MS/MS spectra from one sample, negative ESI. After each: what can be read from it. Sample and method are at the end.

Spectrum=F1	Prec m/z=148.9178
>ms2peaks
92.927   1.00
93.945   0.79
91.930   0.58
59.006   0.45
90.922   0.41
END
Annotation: Reads as inorganic or metal-containing ion. It comes off at 1558 s. Collision energy 21.5.

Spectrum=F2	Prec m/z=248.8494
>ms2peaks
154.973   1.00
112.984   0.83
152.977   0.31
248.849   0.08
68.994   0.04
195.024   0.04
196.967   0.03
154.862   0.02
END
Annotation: Reads as inorganic or metal-containing ion. The spectrum may be mixed. It comes off at 1553 s. Collision energy 21.5.

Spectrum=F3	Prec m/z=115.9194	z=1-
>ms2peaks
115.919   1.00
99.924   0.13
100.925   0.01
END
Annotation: Reads as inorganic or metal-containing ion. This scan alone may not settle the call. It comes off at 1563 s. Collision energy 21.5.

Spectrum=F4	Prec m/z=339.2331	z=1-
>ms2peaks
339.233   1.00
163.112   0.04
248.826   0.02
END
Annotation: Likely 2,2`-Methylenebis(6-tert-butyl-p-cresol), Cc1cc(Cc2cc(C)cc(C(C)(C)C)c2O)c(O)c(C(C)(C)C)c1 (C23H32O2, [M-H]-). It comes off at 1550 s. Collision energy 21.5.

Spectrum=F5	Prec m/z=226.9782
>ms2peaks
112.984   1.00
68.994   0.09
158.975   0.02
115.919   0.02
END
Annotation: Reads as inorganic or metal-containing ion. This scan alone may not settle the call. It comes off at 1552 s. Collision energy 21.5.

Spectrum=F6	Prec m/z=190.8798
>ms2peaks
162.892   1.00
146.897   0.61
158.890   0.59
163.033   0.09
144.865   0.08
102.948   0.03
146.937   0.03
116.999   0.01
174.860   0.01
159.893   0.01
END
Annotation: Reads as inorganic or metal-containing ion. The spectrum may be mixed. It comes off at 1567 s. Collision energy 21.5.

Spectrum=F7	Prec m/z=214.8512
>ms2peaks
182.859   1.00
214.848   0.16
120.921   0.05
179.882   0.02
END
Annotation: Reads as inorganic or metal-containing ion. This scan alone may not settle the call. The spectrum may be mixed. It comes off at 1567 s. Collision energy 21.5.

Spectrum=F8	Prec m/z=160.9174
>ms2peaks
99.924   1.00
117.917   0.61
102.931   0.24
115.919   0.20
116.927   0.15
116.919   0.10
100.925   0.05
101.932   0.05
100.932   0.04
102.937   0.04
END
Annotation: Reads as inorganic or metal-containing ion. The spectrum may be mixed. It comes off at 1566 s. Collision energy 21.5.

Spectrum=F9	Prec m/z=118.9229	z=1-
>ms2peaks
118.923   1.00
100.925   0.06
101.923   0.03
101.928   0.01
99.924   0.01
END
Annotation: Reads as inorganic or metal-containing ion. It comes off at 1563 s. Collision energy 21.5.

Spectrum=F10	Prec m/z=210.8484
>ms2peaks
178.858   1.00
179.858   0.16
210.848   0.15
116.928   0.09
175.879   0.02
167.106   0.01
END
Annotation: Reads as inorganic or metal-containing ion. It comes off at 1566 s. Collision energy 21.5.

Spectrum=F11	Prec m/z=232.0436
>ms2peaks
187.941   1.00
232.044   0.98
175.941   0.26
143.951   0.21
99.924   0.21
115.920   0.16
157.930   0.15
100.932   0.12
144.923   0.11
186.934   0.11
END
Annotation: Reads as inorganic or metal-containing ion. The spectrum may be mixed. It comes off at 1549 s. Collision energy 21.5.

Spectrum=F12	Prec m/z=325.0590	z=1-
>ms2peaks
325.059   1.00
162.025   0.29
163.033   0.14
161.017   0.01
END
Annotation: Ion formula probably C16H13N4S2-. This scan alone may not settle the call. It comes off at 1565 s. Collision energy 21.5.

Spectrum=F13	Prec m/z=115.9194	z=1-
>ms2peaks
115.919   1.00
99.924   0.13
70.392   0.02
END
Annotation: Reads as inorganic or metal-containing ion. This scan alone may not settle the call. It comes off at 1552 s. Collision energy 21.5.

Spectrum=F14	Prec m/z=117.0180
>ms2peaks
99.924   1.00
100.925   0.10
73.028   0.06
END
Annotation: Reads as inorganic or metal-containing ion. This scan alone may not settle the call. The spectrum may be mixed. It comes off at 1553 s. Collision energy 21.5.

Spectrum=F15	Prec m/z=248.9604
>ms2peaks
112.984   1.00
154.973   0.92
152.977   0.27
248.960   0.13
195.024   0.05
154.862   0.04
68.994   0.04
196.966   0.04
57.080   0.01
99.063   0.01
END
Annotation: Reads as inorganic or metal-containing ion. It comes off at 1557 s. Collision energy 21.5.

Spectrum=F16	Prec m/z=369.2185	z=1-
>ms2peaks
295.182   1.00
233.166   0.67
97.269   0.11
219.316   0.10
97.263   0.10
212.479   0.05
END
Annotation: Ion formula probably C22H29N2O3-. It comes off at 1566 s. Collision energy 21.5.

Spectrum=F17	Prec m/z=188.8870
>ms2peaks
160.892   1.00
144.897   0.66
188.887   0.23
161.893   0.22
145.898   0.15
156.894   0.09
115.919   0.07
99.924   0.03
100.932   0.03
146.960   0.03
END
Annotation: Reads as inorganic or metal-containing ion. It comes off at 1565 s. Collision energy 21.5.

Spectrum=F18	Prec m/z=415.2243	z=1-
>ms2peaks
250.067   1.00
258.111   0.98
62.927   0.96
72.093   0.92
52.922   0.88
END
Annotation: Ion formula probably C23H31N2O5-. This ion alone may not settle the call. Some main peaks are unassigned, so the spectrum may be mixed. It comes off at 1559 s. Collision energy 21.5.

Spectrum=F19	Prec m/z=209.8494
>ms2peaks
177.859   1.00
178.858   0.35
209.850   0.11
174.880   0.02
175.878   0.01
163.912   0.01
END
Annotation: Reads as inorganic or metal-containing ion. It comes off at 1567 s. Collision energy 21.5.

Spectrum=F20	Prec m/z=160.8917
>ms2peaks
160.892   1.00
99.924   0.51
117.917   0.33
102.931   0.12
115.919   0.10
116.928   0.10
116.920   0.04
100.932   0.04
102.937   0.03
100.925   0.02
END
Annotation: Reads as inorganic or metal-containing ion. The spectrum may be mixed. It comes off at 1565 s. Collision energy 21.5.

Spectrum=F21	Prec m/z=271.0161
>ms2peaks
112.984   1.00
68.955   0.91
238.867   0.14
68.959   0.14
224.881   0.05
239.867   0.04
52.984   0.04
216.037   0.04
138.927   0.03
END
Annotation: Reads as inorganic or metal-containing ion. It comes off at 1564 s. Collision energy 21.5.

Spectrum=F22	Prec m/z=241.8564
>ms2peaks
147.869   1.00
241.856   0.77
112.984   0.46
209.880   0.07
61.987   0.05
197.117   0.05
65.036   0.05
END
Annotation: Reads as inorganic or metal-containing ion. This scan alone may not settle the call. It comes off at 1555 s. Collision energy 21.5.

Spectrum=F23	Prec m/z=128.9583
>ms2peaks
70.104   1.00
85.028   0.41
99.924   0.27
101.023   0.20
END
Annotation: Reads as inorganic or metal-containing ion. This scan alone may not settle the call. The spectrum may be mixed. It comes off at 1559 s. Collision energy 21.5.

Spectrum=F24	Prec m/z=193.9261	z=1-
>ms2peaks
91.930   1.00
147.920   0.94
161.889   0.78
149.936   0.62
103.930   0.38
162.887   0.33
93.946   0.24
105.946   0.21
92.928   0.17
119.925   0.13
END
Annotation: Reads as inorganic or metal-containing ion. It comes off at 1549 s. Collision energy 21.5.

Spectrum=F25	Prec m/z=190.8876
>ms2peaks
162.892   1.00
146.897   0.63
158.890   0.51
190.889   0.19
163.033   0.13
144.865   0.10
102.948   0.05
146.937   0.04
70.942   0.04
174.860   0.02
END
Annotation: Reads as inorganic or metal-containing ion. It comes off at 1549 s. Collision energy 21.5.

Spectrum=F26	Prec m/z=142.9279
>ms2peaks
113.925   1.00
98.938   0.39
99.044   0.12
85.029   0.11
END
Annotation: Reads as inorganic or metal-containing ion. It comes off at 1549 s. Collision energy 21.5.

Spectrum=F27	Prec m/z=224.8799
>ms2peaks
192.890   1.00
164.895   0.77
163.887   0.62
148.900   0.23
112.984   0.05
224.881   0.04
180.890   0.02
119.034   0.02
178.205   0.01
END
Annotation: Reads as inorganic or metal-containing ion. It comes off at 1549 s. Collision energy 21.5.

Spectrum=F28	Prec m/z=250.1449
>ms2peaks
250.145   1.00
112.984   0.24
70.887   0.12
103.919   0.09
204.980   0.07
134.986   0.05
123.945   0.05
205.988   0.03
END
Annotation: Reads as inorganic or metal-containing ion. This scan alone may not settle the call. The spectrum may be mixed. It comes off at 1559 s. Collision energy 21.5.

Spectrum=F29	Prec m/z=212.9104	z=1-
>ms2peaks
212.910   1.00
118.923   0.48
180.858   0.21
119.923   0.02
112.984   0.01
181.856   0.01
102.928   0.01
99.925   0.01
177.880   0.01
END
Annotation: Reads as inorganic or metal-containing ion. It comes off at 1561 s. Collision energy 21.5.

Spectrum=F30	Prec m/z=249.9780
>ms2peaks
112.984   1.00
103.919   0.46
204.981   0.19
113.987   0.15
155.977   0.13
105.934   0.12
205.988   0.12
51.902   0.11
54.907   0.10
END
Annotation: Reads as inorganic or metal-containing ion. It comes off at 1559 s. Collision energy 21.5.

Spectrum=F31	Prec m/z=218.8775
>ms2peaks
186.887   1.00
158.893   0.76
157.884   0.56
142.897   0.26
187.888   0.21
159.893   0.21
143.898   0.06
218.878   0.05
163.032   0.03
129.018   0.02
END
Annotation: Reads as inorganic or metal-containing ion. It comes off at 1549 s. Collision energy 21.5.

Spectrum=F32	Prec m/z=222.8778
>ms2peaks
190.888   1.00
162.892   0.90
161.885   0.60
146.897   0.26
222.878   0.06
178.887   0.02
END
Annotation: Reads as inorganic or metal-containing ion. It comes off at 1563 s. Collision energy 21.5.

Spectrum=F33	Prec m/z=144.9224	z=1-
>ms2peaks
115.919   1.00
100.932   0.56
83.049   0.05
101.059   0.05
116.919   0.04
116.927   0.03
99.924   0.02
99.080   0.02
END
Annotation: Reads as inorganic or metal-containing ion. It comes off at 1563 s. Collision energy 21.5.

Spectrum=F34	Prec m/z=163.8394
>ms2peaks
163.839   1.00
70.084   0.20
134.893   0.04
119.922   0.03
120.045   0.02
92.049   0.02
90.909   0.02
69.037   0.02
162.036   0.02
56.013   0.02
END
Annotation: Reads as inorganic or metal-containing ion. This scan alone may not settle the call. It comes off at 1554 s. Collision energy 21.5.

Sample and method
Sample origin: Solanum lycopersicum
MS platform: Thermo Q Exactive Plus Orbitrap
Sample: extract: isopropanol/chloroform/methanol lipid extraction; material: roots; strain: Moneymaker; treatment: control (no waterlogging); method: C30 reversed phase, negative mode; chromatography: Reversed phase; Thermo Accucore C30 (150 x 2.1mm,2.6um)
Data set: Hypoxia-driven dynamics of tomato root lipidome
